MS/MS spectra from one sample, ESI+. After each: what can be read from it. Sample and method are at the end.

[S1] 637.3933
637.3951; 19.49 (C35H57O10+ (precursor))
411.2889; 11.87 (C27H39O3+)
397.2732; 35.16 (C26H37O3+)
393.2786; 15.41
379.2625; 100.00
289.2154; 8.98 (C19H29O2+)
271.2051; 28.96 (C19H27O+)
253.1947; 28.78 (C19H25+)
115.0391; 10.38 (C5H7O3+)
73.0289; 28.20 (C3H5O2+)
Which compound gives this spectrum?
Ion C35H57O10+, likely [M+H]+ of C35H56O10; structure open. (p = 0.85). tR 306 s.

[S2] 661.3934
661.3937; 27.44 (C37H57O10+ (precursor))
601.3727; 100.00 (C35H53O8+ loss of C2H4O2)
451.3195; 39.43 (C30H43O3+)
433.3095; 31.03 (C30H41O2+)
257.1897; 17.37 (C18H25O+)
177.1270; 22.28 (C12H17O+)
139.0752; 16.16 (C8H11O2+)
107.0857; 15.50 (C8H11+)
83.0496; 22.13 (C5H7O+)
73.0290; 22.53 (C3H5O2+)
What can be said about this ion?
Ion C37H57O10+, likely [M+H]+ of C37H56O10; structure open. (p = 0.90). tR 314 s.

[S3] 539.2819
539.2815; 94.87 (C26H44NaO10+ (precursor))
377.2773; 4.94
377.2291; 100.00 (C20H34NaO5+ loss of C6H10O5)
359.2189; 35.60 (C20H32NaO4+ loss of C6H12O6)
209.1151; 5.14 (C10H18NaO3+)
Identity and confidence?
Ion C26H44NaO10+, likely [M+Na]+ of C26H44O10; structure open. This scan alone may not settle the call. (p = 0.90). tR 308 s.

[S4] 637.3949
637.3947; 16.94 (C35H57O10+ (precursor))
411.2883; 11.05 (C27H39O3+)
397.2728; 34.11 (C26H37O3+)
393.2770; 11.74
379.2624; 100.00
289.2159; 12.03 (C19H29O2+)
271.2053; 27.81 (C19H27O+)
253.1944; 31.84 (C19H25+)
95.0859; 9.37 (C7H11+)
73.0289; 17.74 (C3H5O2+)
Identity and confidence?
Ion C35H57O10+, likely [M+H]+ of C35H56O10; structure open. (p = 0.85). tR 310 s.

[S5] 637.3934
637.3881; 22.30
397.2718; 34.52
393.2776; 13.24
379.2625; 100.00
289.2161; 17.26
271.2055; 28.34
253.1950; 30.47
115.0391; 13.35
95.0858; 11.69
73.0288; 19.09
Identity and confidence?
Ion C35H57O10+, likely [M+H]+ of C35H56O10; structure open. tR 311 s.

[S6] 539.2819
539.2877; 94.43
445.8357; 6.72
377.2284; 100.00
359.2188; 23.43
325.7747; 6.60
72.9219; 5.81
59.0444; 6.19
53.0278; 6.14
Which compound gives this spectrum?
Neutral losses: C6H10O5 to 377.2284, C6H12O6 to 359.2188. Tentative formulas, best first: C26H44NaO10+ (score 0.15, explains 54%). tR 313 s.

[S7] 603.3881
603.3890; 100.00 (C35H55O8+ (precursor))
585.3781; 21.97 (C35H53O7+ loss of H2O)
453.3357; 95.02 (C30H45O3+ loss of C5H10O5)
435.3244; 62.99 (C30H43O2+ loss of C5H12O6)
417.3136; 20.57
271.2054; 23.74 (C19H27O+)
253.1951; 29.61 (C19H25+)
109.1013; 21.52 (C8H13+)
95.0858; 25.51 (C7H11+)
73.0290; 40.75 (C3H5O2+)
Best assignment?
Ion C35H55O8+, likely [M+H]+ of C35H54O8; structure open. (p = 0.76). tR 310 s.

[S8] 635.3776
635.3778; 100.00 (C35H55O10+ (precursor))
617.3670; 34.64 (C35H53O9+ loss of H2O)
599.3577; 13.13 (C35H51O8+ loss of 2 H2O)
545.3117; 44.17 (C31H45O8+ loss of C4H10O2)
485.3251; 16.35 (C30H45O5+ loss of C5H10O5)
467.3134; 29.20
449.3053; 10.91
413.2663; 30.71
395.2571; 17.14 (C26H35O3+)
177.0543; 12.04 (C10H9O3+)
What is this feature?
Ion C35H55O10+, likely [M+H]+ of C35H54O10; structure open. (p = 0.89). tR 311 s.

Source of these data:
Sample origin: Actaea racemosa
MS platform: Orbitrap Fusion
Material: flower
Setting: botanical garden, adult live plants
Data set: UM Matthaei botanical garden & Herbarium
Keywords: Plant peptides
